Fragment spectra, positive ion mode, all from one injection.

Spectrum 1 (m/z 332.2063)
add_peak(299.0611, 25)
add_peak(255.1590, 7) "C14H23O4+ (loss of C2H7NO2)"
add_peak(227.0224, 8)
add_peak(225.0432, 43)
add_peak(224.0644, 12)
add_peak(223.0639, 100)
add_peak(195.1744, 10) "C13H23O+ (loss of C3H7NO5)"
add_peak(195.1380, 41) "C12H19O2+ (loss of C4H11NO4)"
add_peak(177.1638, 10) "C13H21+ (loss of C3H9NO6)"
add_peak(169.1224, 31) "C10H17O2+ (loss of C6H13NO4)"
add_peak(151.1118, 17) "C10H15O+ (loss of C6H15NO5)"
add_peak(149.1326, 8) "C11H17+ (loss of C5H13NO6)"
add_peak(149.0598, 11) "C9H9O2+ (loss of C7H21NO4)"
add_peak(133.1012, 11)
add_peak(123.1169, 76) "C9H15+"
add_peak(109.1014, 7) "C8H13+"
add_peak(107.0855, 7) "C8H11+"
add_peak(95.0856, 13) "C7H11+"
add_peak(93.0699, 8) "C7H9+"
add_peak(87.0442, 9) "C4H7O2+"
add_peak(81.0701, 31) "C6H9+"
add_peak(67.0546, 7) "C5H7+"
C16H30NO6+; most likely C16H26O6 as [M+NH4]+. No structure assigned. Elutes at 347 s.

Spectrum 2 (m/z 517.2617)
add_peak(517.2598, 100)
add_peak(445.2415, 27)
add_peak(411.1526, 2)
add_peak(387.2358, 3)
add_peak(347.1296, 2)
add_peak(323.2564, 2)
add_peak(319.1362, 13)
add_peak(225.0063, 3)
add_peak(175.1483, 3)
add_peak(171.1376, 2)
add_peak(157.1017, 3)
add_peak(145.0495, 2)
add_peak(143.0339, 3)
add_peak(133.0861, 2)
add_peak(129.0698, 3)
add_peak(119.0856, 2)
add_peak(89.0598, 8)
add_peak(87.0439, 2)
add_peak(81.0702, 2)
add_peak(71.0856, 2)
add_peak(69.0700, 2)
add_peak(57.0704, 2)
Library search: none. No formula scored well. Small ions: 157.1017 C12H13+, 143.0339 C6H7O4+, 129.0698 C10H9+, 119.0856 C9H11+, 89.0598 C4H9O2+, 87.0439 C4H7O2+, 81.0702 C6H9+, 71.0856 C5H11+, 69.0700 C5H9+, 57.0704 C4H9+. Elutes at 347 s.

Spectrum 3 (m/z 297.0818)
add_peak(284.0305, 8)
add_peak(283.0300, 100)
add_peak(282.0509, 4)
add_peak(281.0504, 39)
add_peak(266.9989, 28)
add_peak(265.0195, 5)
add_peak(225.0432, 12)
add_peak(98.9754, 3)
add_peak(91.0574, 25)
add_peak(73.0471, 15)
Likely iron adduct ion: FeC10H25O4S+. Elutes at 348 s.

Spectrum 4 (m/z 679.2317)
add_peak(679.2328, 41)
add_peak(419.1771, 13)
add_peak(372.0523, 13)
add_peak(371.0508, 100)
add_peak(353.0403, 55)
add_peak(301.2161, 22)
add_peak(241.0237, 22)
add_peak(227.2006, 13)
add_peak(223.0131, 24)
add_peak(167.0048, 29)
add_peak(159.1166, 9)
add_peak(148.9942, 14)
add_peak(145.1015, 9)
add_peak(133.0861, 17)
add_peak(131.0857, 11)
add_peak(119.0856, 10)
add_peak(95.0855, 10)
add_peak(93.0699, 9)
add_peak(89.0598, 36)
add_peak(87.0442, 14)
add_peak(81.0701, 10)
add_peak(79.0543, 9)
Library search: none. No formula scored well. Small ions: 159.1166 C12H15+, 145.1015 C11H13+, 131.0857 C10H11+, 119.0856 C9H11+, 95.0855 C7H11+, 93.0699 C7H9+, 89.0598 C4H9O2+, 87.0442 C4H7O2+, 81.0701 C6H9+, 79.0543 C6H7+. Elutes at 349 s.

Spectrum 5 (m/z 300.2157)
add_peak(283.1905, 59) "C16H27O4+ (loss of NH3)"
add_peak(245.2261, 22)
add_peak(199.1692, 91) "C12H23O2+ (loss of C4H7NO2)"
add_peak(195.1379, 100) "C12H19O2+ (loss of C4H11NO2)"
add_peak(177.0070, 32)
add_peak(155.1430, 29) "C10H19O+ (loss of C6H11NO3)"
add_peak(141.1273, 22) "C9H17O+ (loss of C7H13NO3)"
add_peak(134.9964, 41)
add_peak(123.1167, 28) "C9H15+ (loss of C7H15NO4)"
add_peak(116.9859, 39)
add_peak(109.1012, 48) "C8H13+ (loss of C8H17NO4)"
add_peak(98.9753, 39)
add_peak(97.1012, 43) "C7H13+"
add_peak(95.0855, 86) "C7H11+"
add_peak(93.0699, 26) "C7H9+"
add_peak(85.1013, 29) "C6H13+"
add_peak(83.0857, 49) "C6H11+"
add_peak(81.0700, 92) "C6H9+"
add_peak(71.0858, 75) "C5H11+"
add_peak(69.0702, 47) "C5H9+"
add_peak(67.0546, 40) "C5H7+"
add_peak(57.0703, 70) "C4H9+"
C16H30NO4+; most likely C16H26O4 as [M+NH4]+. No structure assigned. Elutes at 355 s.

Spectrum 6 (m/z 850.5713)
add_peak(200.1727, 5)
add_peak(199.1693, 100) "C12H23O2+"
add_peak(177.1123, 3)
add_peak(133.0859, 12)
add_peak(89.0598, 22) "C4H9O2+"
add_peak(87.0442, 4) "C4H7O2+"
[M+NH4]+ of C40H80O17; best candidate, uncertain: CCCCCCCCCC(=O)OCCOCCOCCOCCOCCOCCOCCOCCOCCOCCOCCOCCOCCOCCOCCO. Likely class: Fatty Acyls. Elutes at 359 s.
Possible structures for C40H80O17 [M+NH4]+ (probability): CCCCCCCCCC(=O)OCCOCCOCCOCCOCCOCCOCCOCCOCCOCCOCCOCCOCCOCCOCCO, p=68%; none of these, p=32%

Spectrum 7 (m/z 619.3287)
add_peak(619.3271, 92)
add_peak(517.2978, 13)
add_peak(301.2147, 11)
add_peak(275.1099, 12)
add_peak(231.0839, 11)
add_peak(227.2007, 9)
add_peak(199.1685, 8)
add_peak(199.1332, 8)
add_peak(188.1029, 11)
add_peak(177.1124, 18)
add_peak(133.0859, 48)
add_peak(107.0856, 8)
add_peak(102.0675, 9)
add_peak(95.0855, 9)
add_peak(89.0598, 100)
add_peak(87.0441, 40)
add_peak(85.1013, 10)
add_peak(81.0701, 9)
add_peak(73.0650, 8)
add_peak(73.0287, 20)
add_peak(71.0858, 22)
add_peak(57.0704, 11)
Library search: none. No formula scored well. Small ions: 107.0856 C8H11+, 95.0855 C7H11+, 89.0598 C4H9O2+, 87.0441 C4H7O2+, 85.1013 C6H13+, 81.0701 C6H9+, 73.0650 C4H9O+, 73.0287 C3H5O2+, 71.0858 C5H11+, 57.0704 C4H9+. Elutes at 362 s.

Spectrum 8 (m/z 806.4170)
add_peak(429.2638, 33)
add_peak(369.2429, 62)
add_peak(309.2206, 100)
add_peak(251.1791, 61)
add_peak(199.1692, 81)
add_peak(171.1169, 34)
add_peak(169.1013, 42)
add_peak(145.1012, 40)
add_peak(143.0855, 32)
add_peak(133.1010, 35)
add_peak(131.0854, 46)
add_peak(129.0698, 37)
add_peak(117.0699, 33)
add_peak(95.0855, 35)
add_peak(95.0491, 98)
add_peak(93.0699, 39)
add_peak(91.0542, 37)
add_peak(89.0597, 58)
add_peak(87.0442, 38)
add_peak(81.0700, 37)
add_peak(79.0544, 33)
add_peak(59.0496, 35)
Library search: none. No formula scored well. Small ions: 171.1169 C13H15+, 169.1013 C13H13+, 145.1012 C11H13+, 143.0855 C11H11+, 131.0854 C10H11+, 129.0698 C10H9+, 117.0699 C9H9+, 95.0855 C7H11+, 95.0491 C6H7O+, 93.0699 C7H9+, 91.0542 C7H7+, 89.0597 C4H9O2+, 87.0442 C4H7O2+, 81.0700 C6H9+, 79.0544 C6H7+, 59.0496 C3H7O+. Elutes at 363 s.

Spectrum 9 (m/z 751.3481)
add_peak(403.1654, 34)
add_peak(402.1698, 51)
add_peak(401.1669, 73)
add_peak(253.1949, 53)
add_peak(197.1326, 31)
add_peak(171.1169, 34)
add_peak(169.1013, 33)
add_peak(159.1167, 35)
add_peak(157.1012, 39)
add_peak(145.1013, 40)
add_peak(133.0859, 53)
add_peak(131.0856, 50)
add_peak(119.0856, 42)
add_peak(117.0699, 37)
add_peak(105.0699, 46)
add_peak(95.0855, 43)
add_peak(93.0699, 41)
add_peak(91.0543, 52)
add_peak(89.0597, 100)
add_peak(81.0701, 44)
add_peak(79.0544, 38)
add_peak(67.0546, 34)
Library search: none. Formula candidates: C33H55N2O17+ 0.18. Small ions: 171.1169 C13H15+, 169.1013 C13H13+, 159.1167 C12H15+, 157.1012 C12H13+, 145.1013 C11H13+, 131.0856 C10H11+, 119.0856 C9H11+, 117.0699 C9H9+, 105.0699 C8H9+, 95.0855 C7H11+, 93.0699 C7H9+, 91.0543 C7H7+, 89.0597 C4H9O2+, 81.0701 C6H9+, 79.0544 C6H7+, 67.0546 C5H7+. Elutes at 365 s.

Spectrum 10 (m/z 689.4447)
add_peak(689.4454, 100) "C34H66NaO12+ precursor"
add_peak(313.2521, 11) "C22H33O+"
add_peak(253.1952, 13) "C19H25+"
add_peak(227.2010, 12) "C14H27O2+"
add_peak(177.1124, 17) "C8H17O4+"
add_peak(159.1169, 12) "C12H15+"
add_peak(145.1013, 13) "C11H13+"
add_peak(133.1008, 14)
add_peak(133.0860, 50)
add_peak(131.0855, 15) "C10H11+"
add_peak(121.1011, 14) "C9H13+"
add_peak(119.0856, 14) "C9H11+"
add_peak(107.0856, 13) "C8H11+"
add_peak(95.0855, 14) "C7H11+"
add_peak(93.0699, 14) "C7H9+"
add_peak(89.0597, 100) "C4H9O2+"
add_peak(87.0441, 31) "C4H7O2+"
add_peak(81.0700, 14) "C6H9+"
add_peak(80.0546, 12)
add_peak(73.0286, 16) "C3H5O2+"
add_peak(71.0858, 18) "C5H11+"
add_peak(57.0704, 16) "C4H9+"
Ion formula probably C34H66NaO12+. This ion alone may not settle the call. Elutes at 380 s.

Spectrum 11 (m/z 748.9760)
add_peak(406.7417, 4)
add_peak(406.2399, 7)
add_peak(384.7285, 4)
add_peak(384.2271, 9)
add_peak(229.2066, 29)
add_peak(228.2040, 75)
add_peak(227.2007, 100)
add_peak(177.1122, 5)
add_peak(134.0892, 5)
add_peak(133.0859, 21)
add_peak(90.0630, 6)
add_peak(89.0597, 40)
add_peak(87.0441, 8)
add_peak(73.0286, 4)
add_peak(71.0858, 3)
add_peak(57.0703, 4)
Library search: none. No formula scored well. Small ions: 89.0597 C4H9O2+, 87.0441 C4H7O2+. Elutes at 396 s.

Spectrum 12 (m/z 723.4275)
add_peak(723.4328, 99) "C37H64NaO12+ precursor"
add_peak(485.3033, 5)
add_peak(447.3503, 5)
add_peak(308.2650, 6)
add_peak(307.2631, 6) "C20H35O2+"
add_peak(291.2307, 6)
add_peak(247.2057, 6) "C17H27O+"
add_peak(227.2011, 7) "C14H27O2+"
add_peak(177.1121, 13) "C8H17O4+"
add_peak(147.0804, 6) "C10H11O+"
add_peak(133.0860, 50)
add_peak(131.0704, 7) "C6H11O3+"
add_peak(121.0648, 11) "C8H9O+"
add_peak(117.0910, 4) "C6H13O2+"
add_peak(90.0629, 7)
add_peak(89.0598, 100) "C4H9O2+"
add_peak(87.0441, 29) "C4H7O2+"
add_peak(85.1013, 8) "C6H13+"
add_peak(73.0652, 6) "C4H9O+"
add_peak(73.0287, 8) "C3H5O2+"
add_peak(71.0858, 19) "C5H11+"
add_peak(57.0704, 11) "C4H9+"
Ion formula probably C37H64NaO12+. This ion alone may not settle the call. Elutes at 397 s.

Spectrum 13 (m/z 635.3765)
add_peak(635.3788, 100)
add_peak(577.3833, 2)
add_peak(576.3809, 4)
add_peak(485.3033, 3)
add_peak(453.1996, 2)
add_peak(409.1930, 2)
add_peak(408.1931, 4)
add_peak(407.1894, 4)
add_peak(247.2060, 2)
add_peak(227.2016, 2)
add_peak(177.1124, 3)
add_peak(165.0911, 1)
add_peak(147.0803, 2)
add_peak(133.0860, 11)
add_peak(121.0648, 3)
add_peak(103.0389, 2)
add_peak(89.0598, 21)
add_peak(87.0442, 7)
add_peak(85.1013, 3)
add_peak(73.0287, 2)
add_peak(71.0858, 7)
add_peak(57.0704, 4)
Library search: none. No formula scored well. Small ions: 121.0648 C8H9O+, 103.0389 C4H7O3+, 89.0598 C4H9O2+, 87.0442 C4H7O2+, 85.1013 C6H13+, 73.0287 C3H5O2+, 71.0858 C5H11+, 57.0704 C4H9+. Elutes at 398 s.

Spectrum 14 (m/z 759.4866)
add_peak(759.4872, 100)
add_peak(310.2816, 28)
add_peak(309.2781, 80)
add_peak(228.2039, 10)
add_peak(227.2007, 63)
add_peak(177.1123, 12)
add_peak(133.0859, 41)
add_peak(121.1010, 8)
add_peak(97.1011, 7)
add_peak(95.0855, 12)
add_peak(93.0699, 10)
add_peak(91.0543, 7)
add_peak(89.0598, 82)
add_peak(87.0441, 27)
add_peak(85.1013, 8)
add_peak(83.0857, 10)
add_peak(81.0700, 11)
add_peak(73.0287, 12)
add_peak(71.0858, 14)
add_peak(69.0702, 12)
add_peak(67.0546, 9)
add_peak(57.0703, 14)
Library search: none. Formula candidates: C40H71O13+ 0.22. Small ions: 121.1010 C9H13+, 97.1011 C7H13+, 95.0855 C7H11+, 93.0699 C7H9+, 91.0543 C7H7+, 89.0598 C4H9O2+, 87.0441 C4H7O2+, 85.1013 C6H13+, 83.0857 C6H11+, 81.0700 C6H9+, 73.0287 C3H5O2+, 71.0858 C5H11+, 69.0702 C5H9+, 67.0546 C5H7+, 57.0703 C4H9+. Elutes at 405 s.

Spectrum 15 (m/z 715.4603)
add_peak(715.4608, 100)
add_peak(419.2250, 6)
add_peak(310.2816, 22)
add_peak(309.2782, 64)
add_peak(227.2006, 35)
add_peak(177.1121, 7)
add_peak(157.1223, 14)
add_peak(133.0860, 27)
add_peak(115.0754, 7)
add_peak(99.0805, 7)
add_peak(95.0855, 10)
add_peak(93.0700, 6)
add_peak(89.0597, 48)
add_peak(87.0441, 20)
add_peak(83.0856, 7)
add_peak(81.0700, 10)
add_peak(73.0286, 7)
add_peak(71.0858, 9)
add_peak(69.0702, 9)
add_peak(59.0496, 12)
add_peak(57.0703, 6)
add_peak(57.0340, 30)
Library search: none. Formula candidates: C36H68NaO12+ 0.17; C38H67O12+ 0.10. Small ions: 157.1223 C9H17O2+, 115.0754 C6H11O2+, 99.0805 C6H11O+, 95.0855 C7H11+, 93.0700 C7H9+, 89.0597 C4H9O2+, 87.0441 C4H7O2+, 83.0856 C6H11+, 81.0700 C6H9+, 73.0286 C3H5O2+, 71.0858 C5H11+, 69.0702 C5H9+, 59.0496 C3H7O+, 57.0703 C4H9+, 57.0340 C3H5O+. Elutes at 405 s.

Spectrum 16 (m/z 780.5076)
add_peak(291.2314, 12) "C19H31O2+"
add_peak(282.2293, 9)
add_peak(281.2259, 9) "C21H29+"
add_peak(247.2056, 14) "C17H27O+"
add_peak(177.1125, 14) "C8H17O4+"
add_peak(149.0962, 8) "C10H13O+"
add_peak(147.0805, 10) "C10H11O+"
add_peak(133.0860, 50)
add_peak(131.0703, 14) "C6H11O3+"
add_peak(121.0648, 18) "C8H9O+"
add_peak(103.0390, 39) "C4H7O3+"
add_peak(95.0856, 9) "C7H11+"
add_peak(93.0699, 10) "C7H9+"
add_peak(89.0598, 100) "C4H9O2+"
add_peak(87.0442, 56) "C4H7O2+"
add_peak(85.1013, 21) "C6H13+"
add_peak(81.0700, 9) "C6H9+"
add_peak(73.0651, 10) "C4H9O+"
add_peak(73.0287, 51) "C3H5O2+"
add_peak(71.0858, 36) "C5H11+"
add_peak(67.0545, 8) "C5H7+"
add_peak(57.0704, 15) "C4H9+"
[M+NH4]+ of C39H70O14; a weak lead is CCCCCCCCCc1ccc(OCCOCCOCCOCCOCCOCCOCCOCCOCCOCCOCCOCC(=O)O)cc1 or something close to it. Elutes at 407 s.
Possible structures for C39H70O14 [M+NH4]+ (probability): CCCCCCCCCc1ccc(OCCOCCOCCOCCOCCOCCOCCOCCOCCOCCOCCOCC(=O)O)cc1, p=43%; CCC(C)CCC(CC)c1ccc(OCCOCCOCCOCCOCCOCCOCCOCCOCCOCCOCCOCC(=O)O)cc1, p=6%; none of these, p=51%

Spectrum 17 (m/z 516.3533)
add_peak(447.2089, 27)
add_peak(429.1982, 27)
add_peak(373.1860, 13) "C18H29O8+ (loss of C9H21N)"
add_peak(323.2578, 10) "C20H35O3+ (loss of C7H15NO5)"
add_peak(291.2313, 13) "C19H31O2+"
add_peak(247.2054, 15) "C17H27O+"
add_peak(241.1434, 19) "C13H21O4+"
add_peak(221.1177, 8) "C13H17O3+"
add_peak(179.1067, 12) "C11H15O2+"
add_peak(175.0967, 8) "C8H15O4+"
add_peak(165.0911, 22) "C10H13O2+"
add_peak(147.0654, 10) "C6H11O4+"
add_peak(135.0804, 20) "C9H11O+"
add_peak(133.0859, 23)
add_peak(131.0703, 35) "C6H11O3+"
add_peak(121.0648, 34) "C8H9O+"
add_peak(103.0390, 100) "C4H7O3+"
add_peak(89.0597, 37)
add_peak(87.0441, 54) "C4H7O2+"
add_peak(85.1013, 26) "C6H13+"
add_peak(71.0858, 38) "C5H11+"
add_peak(57.0703, 20) "C4H9+"
[M+NH4]+ of C27H46O8; a weak lead is CCCCCCCCCc1ccc(OCCOCCOCCOCCOCCOCC(=O)O)cc1 or something close to it. Elutes at 408 s.
Possible structures for C27H46O8 [M+NH4]+ (probability): CCCCCCCCCc1ccc(OCCOCCOCCOCCOCCOCC(=O)O)cc1, p=34%; CCCCCCC(C)(C)c1ccc(OCCOCCOCCOCCOCCOCC(=O)O)cc1 (in silico), p=3%; none of these, p=63%

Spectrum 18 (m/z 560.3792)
add_peak(323.2576, 12) "C20H35O3+"
add_peak(303.2313, 23) "C20H31O2+"
add_peak(291.2313, 20) "C19H31O2+"
add_peak(247.2056, 15) "C17H27O+"
add_peak(175.0967, 12) "C8H15O4+"
add_peak(165.0910, 18) "C10H13O2+"
add_peak(147.0804, 10) "C10H11O+"
add_peak(133.0860, 32)
add_peak(131.0703, 22) "C6H11O3+"
add_peak(121.1011, 10) "C9H13+"
add_peak(121.0648, 30) "C8H9O+"
add_peak(107.0855, 10) "C8H11+"
add_peak(103.0390, 100) "C4H7O3+"
add_peak(95.0855, 12) "C7H11+"
add_peak(93.0699, 11) "C7H9+"
add_peak(89.0597, 60) "C4H9O2+"
add_peak(87.0441, 78) "C4H7O2+"
add_peak(85.1013, 25) "C6H13+"
add_peak(81.0700, 11) "C6H9+"
add_peak(73.0287, 14) "C3H5O2+"
add_peak(71.0858, 41) "C5H11+"
add_peak(57.0703, 23) "C4H9+"
Ion formula probably C29H54NO9+. The call may need more than this one scan. Elutes at 409 s.
Possible structures for C29H50O9 [M+NH4]+ (probability): CCCCCCCCCc1ccc(OCCOCCOCCOCCOCCOCCOCC(=O)O)cc1, p=12%; CCC(C)CCC(CC)c1ccc(OCCOCCOCCOCCOCCOCCOCC(=O)O)cc1, p=4%; none of these, p=84%

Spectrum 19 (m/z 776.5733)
add_peak(447.3477, 7)
add_peak(339.2677, 4)
add_peak(255.2319, 5) "C16H31O2+"
add_peak(177.1122, 14) "C8H17O4+"
add_peak(133.0859, 50)
add_peak(131.0852, 4) "C10H11+"
add_peak(131.0703, 5) "C6H11O3+"
add_peak(119.0856, 5) "C9H11+"
add_peak(117.0911, 8) "C6H13O2+"
add_peak(105.0700, 5) "C8H9+"
add_peak(95.0856, 7) "C7H11+"
add_peak(93.0699, 5) "C7H9+"
add_peak(91.0542, 5) "C7H7+"
add_peak(89.0598, 100) "C4H9O2+"
add_peak(87.0442, 22) "C4H7O2+"
add_peak(85.1013, 16) "C6H13+"
add_peak(81.0701, 5) "C6H9+"
add_peak(73.0651, 10) "C4H9O+"
add_peak(73.0287, 5) "C3H5O2+"
add_peak(71.0858, 24) "C5H11+"
add_peak(67.0546, 5) "C5H7+"
add_peak(57.0704, 23) "C4H9+"
C38H82NO14+; most likely C38H78O14 as [M+NH4]+. No structure assigned. Likely class: Organooxygen compounds. Elutes at 414 s.
Possible structures for C38H78O14 [M+NH4]+ (probability): CCCCCCCCCCCCOCCOCCOCCOCCOCCOCCOCCOCCOCCOCCOCCOCCOCCO, p=47%; none of these, p=53%

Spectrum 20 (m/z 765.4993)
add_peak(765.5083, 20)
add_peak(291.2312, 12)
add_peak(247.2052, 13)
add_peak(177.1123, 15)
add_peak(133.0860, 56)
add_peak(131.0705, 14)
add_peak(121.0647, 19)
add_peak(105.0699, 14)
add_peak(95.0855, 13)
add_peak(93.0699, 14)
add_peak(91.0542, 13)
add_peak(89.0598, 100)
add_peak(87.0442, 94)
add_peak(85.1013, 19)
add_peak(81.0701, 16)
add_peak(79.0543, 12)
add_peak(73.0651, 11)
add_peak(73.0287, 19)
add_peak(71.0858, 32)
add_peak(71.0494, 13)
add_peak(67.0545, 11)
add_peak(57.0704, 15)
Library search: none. No formula scored well. Small ions: 131.0705 C6H11O3+, 121.0647 C8H9O+, 105.0699 C8H9+, 95.0855 C7H11+, 93.0699 C7H9+, 91.0542 C7H7+, 89.0598 C4H9O2+, 87.0442 C4H7O2+, 85.1013 C6H13+, 81.0701 C6H9+, 79.0543 C6H7+, 73.0651 C4H9O+, 73.0287 C3H5O2+, 71.0858 C5H11+, 71.0494 C4H7O+, 67.0545 C5H7+, 57.0704 C4H9+. Elutes at 417 s.

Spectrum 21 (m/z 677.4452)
add_peak(677.4473, 100) "C33H66NaO12+ precursor"
add_peak(447.3469, 5)
add_peak(291.2316, 4) "C19H31O2+"
add_peak(227.2013, 4) "C14H27O2+"
add_peak(177.1122, 9) "C8H17O4+"
add_peak(133.0860, 28)
add_peak(131.0856, 5) "C10H11+"
add_peak(131.0705, 7) "C6H11O3+"
add_peak(121.0648, 8) "C8H9O+"
add_peak(95.0855, 4) "C7H11+"
add_peak(93.0699, 5) "C7H9+"
add_peak(91.0544, 4) "C7H7+"
add_peak(89.0598, 57) "C4H9O2+"
add_peak(87.0442, 44) "C4H7O2+"
add_peak(85.1014, 10) "C6H13+"
add_peak(81.0701, 6) "C6H9+"
add_peak(73.0650, 4) "C4H9O+"
add_peak(73.0287, 10) "C3H5O2+"
add_peak(71.0859, 18) "C5H11+"
add_peak(71.0495, 6) "C4H7O+"
add_peak(67.0546, 4) "C5H7+"
add_peak(57.0704, 10) "C4H9+"
Ion formula probably C33H66NaO12+. This ion alone may not settle the call. Elutes at 418 s.

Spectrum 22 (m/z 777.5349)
add_peak(777.5333, 37) "C39H78NaO13+ precursor"
add_peak(291.2311, 15) "C19H31O2+"
add_peak(247.2053, 15) "C17H27O+"
add_peak(228.2041, 12)
add_peak(227.2007, 30) "C14H27O2+"
add_peak(177.1124, 14) "C8H17O4+"
add_peak(133.0859, 56)
add_peak(131.0852, 13) "C10H11+"
add_peak(121.0648, 19) "C8H9O+"
add_peak(119.0854, 12) "C9H11+"
add_peak(107.0856, 12) "C8H11+"
add_peak(95.0855, 15) "C7H11+"
add_peak(93.0699, 13) "C7H9+"
add_peak(91.0541, 13) "C7H7+"
add_peak(89.0597, 100) "C4H9O2+"
add_peak(87.0441, 60) "C4H7O2+"
add_peak(85.1013, 21) "C6H13+"
add_peak(81.0700, 15) "C6H9+"
add_peak(79.0543, 12) "C6H7+"
add_peak(73.0286, 87) "C3H5O2+"
add_peak(71.0858, 38) "C5H11+"
add_peak(57.0704, 16) "C4H9+"
Ion formula probably C39H78NaO13+. This ion alone may not settle the call. Elutes at 427 s.

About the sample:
Species: Homo sapiens
MS platform: Q Exactive
Study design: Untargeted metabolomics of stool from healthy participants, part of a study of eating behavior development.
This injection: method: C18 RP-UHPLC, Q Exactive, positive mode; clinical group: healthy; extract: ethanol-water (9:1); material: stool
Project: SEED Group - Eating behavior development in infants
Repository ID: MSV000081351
